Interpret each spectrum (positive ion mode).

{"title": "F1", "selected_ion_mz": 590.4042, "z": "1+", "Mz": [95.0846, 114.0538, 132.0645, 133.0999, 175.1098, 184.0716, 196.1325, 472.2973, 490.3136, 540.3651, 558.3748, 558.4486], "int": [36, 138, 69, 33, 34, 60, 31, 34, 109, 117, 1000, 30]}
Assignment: Likely formula C34H55NO7 ([M+H]+, ion C34H56NO7+). Eluted at 7.7 min.
Annotated peaks: 114.0538 C5H8NO2+; 132.0645 C5H10NO3+; 490.3136 C28H44NO6+ (C6H12O lost); 540.3651 C33H50NO5+ (CH6O2 lost); 558.3748 C33H52NO6+ (CH4O lost)

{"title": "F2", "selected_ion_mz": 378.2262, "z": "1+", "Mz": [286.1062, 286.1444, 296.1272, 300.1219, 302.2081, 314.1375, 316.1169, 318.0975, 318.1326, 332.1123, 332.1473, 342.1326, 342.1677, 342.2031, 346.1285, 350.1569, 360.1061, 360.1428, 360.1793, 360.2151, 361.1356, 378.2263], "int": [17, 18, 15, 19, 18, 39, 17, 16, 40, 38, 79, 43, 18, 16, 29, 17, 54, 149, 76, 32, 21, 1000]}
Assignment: Losses from the precursor: H2O to 360.2151, 2 H2O to 342.2031. Eluted at 3.6 min.

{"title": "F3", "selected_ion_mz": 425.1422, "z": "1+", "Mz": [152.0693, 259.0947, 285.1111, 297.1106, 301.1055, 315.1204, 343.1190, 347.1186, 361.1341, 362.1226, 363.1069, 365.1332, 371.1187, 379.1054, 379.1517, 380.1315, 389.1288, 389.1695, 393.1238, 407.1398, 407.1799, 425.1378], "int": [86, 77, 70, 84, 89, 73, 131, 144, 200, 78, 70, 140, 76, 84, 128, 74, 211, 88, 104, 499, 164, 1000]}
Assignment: Fragments with one fitting formula: 152.0693 C8H10NO2+. Eluted at 3.0 min.

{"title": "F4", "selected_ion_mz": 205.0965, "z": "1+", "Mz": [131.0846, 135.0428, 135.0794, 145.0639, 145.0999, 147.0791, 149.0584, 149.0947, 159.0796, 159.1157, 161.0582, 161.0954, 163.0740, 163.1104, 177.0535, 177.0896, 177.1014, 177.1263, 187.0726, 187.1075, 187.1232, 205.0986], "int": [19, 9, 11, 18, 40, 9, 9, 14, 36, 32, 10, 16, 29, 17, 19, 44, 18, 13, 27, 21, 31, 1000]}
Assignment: Losses from the precursor: CO to 177.1014. Ranked ion formulas (unconfirmed): C11H13N2O2+ (score 0.86, explains 59%). The first would be C11H12N2O2 as [M+H]+. Assuming C11H13N2O2+: fragment formulas: 177.1014 C10H13N2O+, 163.0740 C10H11O2+, 161.0582 C10H9O2+, 149.0947 C10H13O+, 149.0584 C9H9O2+, 147.0791 C10H11O+, 145.0639 C10H9O+, 135.0794 C9H11O+, 135.0428 C8H7O2+, 131.0846 C10H11+. Eluted at 2.7 min.

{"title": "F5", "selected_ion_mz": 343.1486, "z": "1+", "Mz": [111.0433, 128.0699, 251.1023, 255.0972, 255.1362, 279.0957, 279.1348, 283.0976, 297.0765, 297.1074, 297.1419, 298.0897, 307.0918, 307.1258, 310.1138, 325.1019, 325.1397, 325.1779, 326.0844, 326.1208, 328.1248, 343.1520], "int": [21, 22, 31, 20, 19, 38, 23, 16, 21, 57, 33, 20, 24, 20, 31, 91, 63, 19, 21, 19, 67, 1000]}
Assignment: Losses from the precursor: NH3 to 326.1208, 2 H2O to 307.1258, C2H7N to 298.0897, CH2O2 to 297.1419. Fragments with one fitting formula: 128.0699 C6H10NO2+, 111.0433 C6H7O2+. Eluted at 1.1 min.

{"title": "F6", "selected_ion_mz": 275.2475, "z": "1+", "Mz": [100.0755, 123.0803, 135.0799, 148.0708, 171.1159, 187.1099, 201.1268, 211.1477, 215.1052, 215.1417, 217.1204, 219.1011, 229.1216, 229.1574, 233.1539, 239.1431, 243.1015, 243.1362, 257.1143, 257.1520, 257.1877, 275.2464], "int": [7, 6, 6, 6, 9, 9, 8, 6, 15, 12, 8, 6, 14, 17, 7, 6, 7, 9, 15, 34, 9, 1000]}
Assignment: Unassigned. Eluted at 7.1 min.

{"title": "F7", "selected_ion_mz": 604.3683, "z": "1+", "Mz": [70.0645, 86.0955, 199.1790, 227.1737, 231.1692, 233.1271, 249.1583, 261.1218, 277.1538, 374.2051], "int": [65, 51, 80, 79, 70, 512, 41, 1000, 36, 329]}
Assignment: Tentatively CCC(C)C(NC(=O)C(N)Cc1ccc(O)cc1)C(=O)NC(C(=O)N1CCCC1C(=O)NC(CC(C)C)C(=O)O)C(C)C or a related isomer (C31H49N5O7, [M+H]+). Class: Polypeptides. Eluted at 4.8 min.
Annotated peaks: 70.0645 C4H8N+; 86.0955 C5H12N+; 199.1790 C11H23N2O+; 227.1737 C12H23N2O2+; 231.1692 C11H23N2O3+; 233.1271 C13H17N2O2+; 249.1583 C14H21N2O2+; 261.1218 C14H17N2O3+; 374.2051 C20H28N3O4+

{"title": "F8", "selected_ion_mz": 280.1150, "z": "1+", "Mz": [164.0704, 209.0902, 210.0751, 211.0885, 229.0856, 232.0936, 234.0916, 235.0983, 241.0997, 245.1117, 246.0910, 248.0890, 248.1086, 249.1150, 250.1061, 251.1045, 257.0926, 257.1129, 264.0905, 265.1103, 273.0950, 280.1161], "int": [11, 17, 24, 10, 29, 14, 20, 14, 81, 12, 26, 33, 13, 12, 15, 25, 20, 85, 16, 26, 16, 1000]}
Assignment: Losses from the precursor: CH4O to 248.0890. Eluted at 0.8 min.

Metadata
Source given for the study: environmental samples
MS platform: LTQ Orbitrap Elite
Run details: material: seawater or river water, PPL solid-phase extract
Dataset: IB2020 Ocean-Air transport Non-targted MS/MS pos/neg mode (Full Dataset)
